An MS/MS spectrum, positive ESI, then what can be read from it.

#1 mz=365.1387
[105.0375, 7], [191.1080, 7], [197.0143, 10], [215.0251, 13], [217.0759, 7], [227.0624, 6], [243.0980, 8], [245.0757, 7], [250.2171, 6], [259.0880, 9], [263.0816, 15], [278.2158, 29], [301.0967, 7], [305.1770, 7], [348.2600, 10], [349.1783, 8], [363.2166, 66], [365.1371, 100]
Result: Ion formula probably C20H22NaO5+. Another ion of the same compound would help confirm this. RT 291 s.

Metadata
Organism: Homo sapiens
Acquired on: impact
Study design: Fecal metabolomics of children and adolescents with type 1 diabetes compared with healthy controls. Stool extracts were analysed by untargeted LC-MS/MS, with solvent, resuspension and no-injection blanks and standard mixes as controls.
Extract: methanol-water (1:1)
Clinical group: healthy
Material: feces
Method: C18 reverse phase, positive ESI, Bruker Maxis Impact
Project: SEED Grants - - Fecal
